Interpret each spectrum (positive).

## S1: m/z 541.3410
strong [50-100%] | 100.0762 [C5H10NO+],541.3403 [C30H45N4O5+ precursor]
medium [10-50%] | 171.1494 [C9H19N2O+],206.1178 [C12H16NO2+]
weak [0-10%] | 84.0815 [C5H10N+],86.0970 [C5H12N+],107.0496 [C7H7O+],110.0721 [C5H8N3+],112.1125 [C7H14N+],116.0710 [C5H10NO2+],149.0603 [C9H9O2+],191.0711 [C11H11O3+],205.1336 [C12H17N2O+],220.1329 [C13H18NO2+],277.1913 [C16H25N2O2+],375.2768 [C21H35N4O2+ (C9H10O3 lost)],393.2868 [C21H37N4O3+ (C9H8O2 lost)],425.2473,442.2726
Annotation?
C30H45N4O5+; most likely C30H44N4O5 as [M+H]+. No structure assigned. Confidence 0.81. Eluted at 4.0 min.
Ranked candidates for C30H44N4O5 [M+H]+: CC(=O)NCCCNCCCCN(CCCNC(=O)CCc1ccc(O)cc1)C(=O)CCc1ccc(O)cc1 (in silico): 0.20 | not listed: 0.80

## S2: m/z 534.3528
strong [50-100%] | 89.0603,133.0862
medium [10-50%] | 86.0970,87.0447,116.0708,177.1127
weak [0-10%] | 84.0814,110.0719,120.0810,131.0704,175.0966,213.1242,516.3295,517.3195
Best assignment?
Small ions: 133.0862 C6H13O3+, 120.0810 C8H10N+, 116.0708 C5H10NO2+, 89.0603 C4H9O2+, 87.0447 C4H7O2+, 86.0970 C5H12N+, 84.0814 C5H10N+. Commonly read as 133.0862 (polyethylene glycol unit), 89.0603 (polyethylene glycol unit), though other structures fit. Eluted at 4.2 min.

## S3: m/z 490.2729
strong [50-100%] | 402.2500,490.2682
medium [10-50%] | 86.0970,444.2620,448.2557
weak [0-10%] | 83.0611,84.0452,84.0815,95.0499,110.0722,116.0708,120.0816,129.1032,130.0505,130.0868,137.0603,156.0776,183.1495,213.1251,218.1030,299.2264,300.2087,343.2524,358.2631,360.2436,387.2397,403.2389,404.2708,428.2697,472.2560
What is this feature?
Small ions: 130.0868 C6H12NO2+, 130.0505 C5H8NO3+, 129.1032 C6H13N2O+, 120.0816 C8H10N+, 116.0708 C5H10NO2+, 95.0499 C6H7O+, 86.0970 C5H12N+, 84.0815 C5H10N+, 84.0452 C4H6NO+. Commonly read as 86.0970 (leucine or isoleucine immonium), 84.0815 (lysine or pipecolate immonium), though other structures fit. Eluted at 4.2 min.

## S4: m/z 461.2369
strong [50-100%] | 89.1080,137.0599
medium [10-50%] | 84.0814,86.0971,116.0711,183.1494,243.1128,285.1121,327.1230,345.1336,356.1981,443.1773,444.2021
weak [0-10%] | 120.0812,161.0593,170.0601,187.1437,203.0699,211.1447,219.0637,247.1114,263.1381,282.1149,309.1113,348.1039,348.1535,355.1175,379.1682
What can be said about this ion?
Small ions: 120.0812 C8H10N+, 116.0711 C5H10NO2+, 89.1080 C4H13N2+, 86.0971 C5H12N+, 84.0814 C5H10N+. Commonly read as 86.0971 (leucine or isoleucine immonium), though other structures fit. Eluted at 4.3 min.

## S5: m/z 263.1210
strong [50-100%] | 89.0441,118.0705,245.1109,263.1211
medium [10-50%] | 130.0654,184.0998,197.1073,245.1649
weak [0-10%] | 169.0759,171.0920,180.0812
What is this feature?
Mass differences fit H2O to 245.1109. Small ions: 171.0920 C11H11N2+, 130.0654 C9H8N+. Eluted at 4.3 min.

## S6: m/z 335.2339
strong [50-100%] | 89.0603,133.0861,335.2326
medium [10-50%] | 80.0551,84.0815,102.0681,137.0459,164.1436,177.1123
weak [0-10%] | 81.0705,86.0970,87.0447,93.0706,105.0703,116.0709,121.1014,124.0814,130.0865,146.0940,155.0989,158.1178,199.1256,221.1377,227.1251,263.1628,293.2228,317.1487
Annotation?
Small ions: 164.1436 C11H18N+, 133.0861 C6H13O3+, 130.0865 C6H12NO2+, 116.0709 C5H10NO2+, 89.0603 C4H9O2+, 87.0447 C4H7O2+, 86.0970 C5H12N+, 84.0815 C5H10N+, 81.0705 C6H9+. Commonly read as 133.0861 (polyethylene glycol unit), 89.0603 (polyethylene glycol unit), though other structures fit. Eluted at 4.3 min.

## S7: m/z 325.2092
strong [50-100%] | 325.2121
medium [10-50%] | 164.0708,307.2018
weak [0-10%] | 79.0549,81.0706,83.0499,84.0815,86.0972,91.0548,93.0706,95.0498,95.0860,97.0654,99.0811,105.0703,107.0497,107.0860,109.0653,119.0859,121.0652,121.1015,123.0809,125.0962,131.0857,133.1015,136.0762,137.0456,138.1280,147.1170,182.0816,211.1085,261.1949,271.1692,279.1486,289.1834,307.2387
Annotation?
Small ions: 138.1280 C9H16N+, 123.0809 C8H11O+, 121.1015 C9H13+, 121.0652 C8H9O+, 119.0859 C9H11+, 109.0653 C7H9O+, 107.0860 C8H11+, 107.0497 C7H7O+, 105.0703 C8H9+, 99.0811 C6H11O+, 97.0654 C6H9O+, 95.0860 C7H11+, 95.0498 C6H7O+, 93.0706 C7H9+, 91.0548 C7H7+, 86.0972 C5H12N+, 84.0815 C5H10N+, 83.0499 C5H7O+, 81.0706 C6H9+, 79.0549 C6H7+. Eluted at 4.3 min.

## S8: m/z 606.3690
strong [50-100%] | 89.0603 [C4H9O2+],133.0862 [C6H13O3+]
medium [10-50%] | 86.0971,87.0447 [C4H7O2+],113.0602 [C6H9O2+],136.0758,177.1127 [C8H17O4+],229.1547,259.0966 [C15H15O4+],571.3334 [C26H51O13+ (H2O + NH3 lost)]
weak [0-10%] | 84.0814,110.0715,116.0709,129.0551 [C6H9O3+],131.0706 [C6H11O3+],175.0967 [C8H15O4+],187.1445,202.1441 [C10H20NO3+],219.1232 [C10H19O5+],220.1552 [C10H22NO4+],249.1591,265.0869 [C17H13O3+],277.1548,330.2028
Which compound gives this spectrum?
C26H56NO14+; most likely C26H52O14 as [M+NH4]+. No structure assigned. Confidence 0.89. Eluted at 4.5 min.
Ranked candidates for C26H52O14 [M+NH4]+: COC(=O)CCOCCOCCOCCOCCOCCOCCOCCOCCOCCOCCOCCO: 0.27 | OCCOCCOCCOCCOCCOCCOC=COCCOCCOCCOCCOCCOCCO (in silico): 0.04 | CC(=O)OCCOCCOCCOCCOCCOCCOCCOCCOCCOCCOCCOCCO (in silico): 0.03 | not listed: 0.66

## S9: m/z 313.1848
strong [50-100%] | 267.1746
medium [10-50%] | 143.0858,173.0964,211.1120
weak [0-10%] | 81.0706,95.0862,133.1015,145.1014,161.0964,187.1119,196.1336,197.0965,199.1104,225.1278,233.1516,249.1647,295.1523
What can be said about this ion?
Best ion formula, uncertain: C13H29O8+. This spectrum alone may not be enough to confirm it. Much of the strong signal is not assigned to this ion. Eluted at 4.6 min.

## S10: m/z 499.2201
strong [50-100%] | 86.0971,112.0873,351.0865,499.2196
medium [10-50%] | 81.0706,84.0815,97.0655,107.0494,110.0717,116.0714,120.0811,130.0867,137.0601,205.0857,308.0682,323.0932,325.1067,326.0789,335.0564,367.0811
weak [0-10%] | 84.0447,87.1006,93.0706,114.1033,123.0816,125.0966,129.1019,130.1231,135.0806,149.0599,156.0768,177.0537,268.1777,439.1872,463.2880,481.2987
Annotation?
Small ions: 156.0768 C6H10N3O2+, 135.0806 C9H11O+, 130.1231 C7H16NO+, 130.0867 C6H12NO2+, 125.0966 C8H13O+, 120.0811 C8H10N+, 116.0714 C5H10NO2+, 107.0494 C7H7O+, 97.0655 C6H9O+, 93.0706 C7H9+, 86.0971 C5H12N+, 84.0815 C5H10N+, 84.0447 C4H6NO+, 81.0706 C6H9+. Commonly read as 120.0811 (phenylalanine immonium), 86.0971 (leucine or isoleucine immonium), 84.0815 (lysine or pipecolate immonium), though other structures fit. Eluted at 4.7 min.

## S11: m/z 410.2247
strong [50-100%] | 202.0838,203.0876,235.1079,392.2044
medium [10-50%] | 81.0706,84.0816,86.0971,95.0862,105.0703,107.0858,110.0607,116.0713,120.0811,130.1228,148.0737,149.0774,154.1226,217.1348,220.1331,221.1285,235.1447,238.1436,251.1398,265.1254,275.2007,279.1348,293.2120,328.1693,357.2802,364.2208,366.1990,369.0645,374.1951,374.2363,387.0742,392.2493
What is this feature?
Mass differences fit CH2O2 to 364.2208. Small ions: 120.0811 C8H10N+, 116.0713 C5H10NO2+, 110.0607 C6H8NO+, 107.0858 C8H11+, 105.0703 C8H9+, 95.0862 C7H11+, 86.0971 C5H12N+, 84.0816 C5H10N+, 81.0706 C6H9+. Commonly read as 120.0811 (phenylalanine immonium), 86.0971 (leucine or isoleucine immonium), 84.0816 (lysine or pipecolate immonium), though other structures fit. Eluted at 4.7 min.

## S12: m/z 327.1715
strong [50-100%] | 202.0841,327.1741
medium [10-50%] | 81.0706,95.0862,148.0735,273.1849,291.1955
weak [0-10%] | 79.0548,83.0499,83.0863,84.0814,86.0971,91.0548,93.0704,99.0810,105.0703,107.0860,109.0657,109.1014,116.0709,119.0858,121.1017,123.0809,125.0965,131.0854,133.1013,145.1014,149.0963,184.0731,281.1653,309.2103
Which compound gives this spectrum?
Mass differences fit HCl to 291.1955. Small ions: 149.0963 C10H13O+, 145.1014 C11H13+, 125.0965 C8H13O+, 123.0809 C8H11O+, 121.1017 C9H13+, 119.0858 C9H11+, 107.0860 C8H11+, 105.0703 C8H9+, 99.0810 C6H11O+, 95.0862 C7H11+, 93.0704 C7H9+, 91.0548 C7H7+, 84.0814 C5H10N+, 81.0706 C6H9+, 79.0548 C6H7+. Eluted at 4.7 min.

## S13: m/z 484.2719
strong [50-100%] | 110.0717,126.0223 [C2H8NO3S+],156.0770
medium [10-50%] | 95.0610,159.1171 [C12H15+],281.2261 [C21H29+],305.2271 [C23H29+ (C2H13NO6S lost)],312.1925 [C17H28O5+•],323.2371 [C23H31O+ (C2H11NO5S lost)],341.2478 [C23H33O2+ (C2H9NO4S lost)],359.1604,438.2968 [C25H42O6+•],448.2507 [C25H38NO4S+ (2 H2O lost)],466.2571
weak [0-10%] | 83.0610,84.0815 [C5H10N+],86.0971 [C5H12N+],95.0861 [C7H11+],105.0703 [C8H9+],107.0862 [C8H11+],109.1018 [C8H13+],112.0874,116.0711 [C5H10NO2+],145.1018 [C11H13+],147.1169 [C11H15+],161.1324 [C12H17+],173.1333 [C13H17+],199.1481 [C15H19+],206.1184 [C12H16NO2+],263.1789 [C20H23+],293.2104 [C18H29O3+ (C7H13NO3S lost)],295.2425 [C22H31+ (C3H11NO6S lost)],299.2376 [C21H31O+ (C4H11NO5S lost)],384.2128,420.2857,440.3143
Identity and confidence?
C25H42NO6S+; most likely C25H41NO6S as [M+H]+. No structure assigned. Confidence 0.76. Eluted at 4.8 min.
Ranked candidates: CC(CC(=O)NCCS(=O)(=O)O)C1CCC2C3C(O)CC4CC(=O)CCC4(C)C3CCC12C as [M+H]+ (in silico): 0.08 | CC(CC(=O)NCCS(=O)(=O)O)C1CCC2C3C(O)C(O)C4CC(O)CCC4(C)C3CCC12C as [M+H-H2O]+ (in silico): 0.04 | not listed: 0.88

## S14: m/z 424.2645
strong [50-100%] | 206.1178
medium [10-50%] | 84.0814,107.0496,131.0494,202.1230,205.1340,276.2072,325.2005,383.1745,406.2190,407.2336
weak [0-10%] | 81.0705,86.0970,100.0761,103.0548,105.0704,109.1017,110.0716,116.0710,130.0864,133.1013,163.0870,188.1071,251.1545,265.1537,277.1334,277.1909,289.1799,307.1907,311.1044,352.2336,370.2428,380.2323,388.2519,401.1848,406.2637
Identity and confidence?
Small ions: 116.0710 C5H10NO2+, 107.0496 C7H7O+, 105.0704 C8H9+, 103.0548 C8H7+, 86.0970 C5H12N+, 84.0814 C5H10N+. Commonly read as 84.0814 (lysine or pipecolate immonium), though other structures fit. Eluted at 4.8 min.

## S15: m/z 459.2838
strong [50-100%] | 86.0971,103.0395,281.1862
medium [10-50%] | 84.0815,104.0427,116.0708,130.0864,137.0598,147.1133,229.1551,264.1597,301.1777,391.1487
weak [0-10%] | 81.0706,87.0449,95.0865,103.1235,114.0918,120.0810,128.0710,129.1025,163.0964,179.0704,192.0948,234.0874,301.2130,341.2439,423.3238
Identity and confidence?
Candidate ion formulas, none certain: C26H39N2O5+ (score 0.25, explains 89%). Small ions: 147.1133 C6H15N2O2+, 130.0864 C6H12NO2+, 129.1025 C6H13N2O+, 128.0710 C6H10NO2+, 120.0810 C8H10N+, 116.0708 C5H10NO2+, 114.0918 C6H12NO+, 103.1235 C5H15N2+, 103.0395 C4H7O3+, 87.0449 C4H7O2+, 86.0971 C5H12N+, 84.0815 C5H10N+, 81.0706 C6H9+. Commonly read as 86.0971 (leucine or isoleucine immonium), 84.0815 (lysine or pipecolate immonium), though other structures fit. Eluted at 5.0 min.

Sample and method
Sample origin: Mus musculus
Instrument: Q Exactive
Study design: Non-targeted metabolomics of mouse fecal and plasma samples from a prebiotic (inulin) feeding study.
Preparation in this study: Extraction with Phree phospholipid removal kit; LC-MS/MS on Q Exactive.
Extract: Phree phospholipid removal kit
Material: feces
Treatment: inulin prebiotic
Data set: Plasma and Fecal Samples
Keywords: metabolomics, plasma
Repository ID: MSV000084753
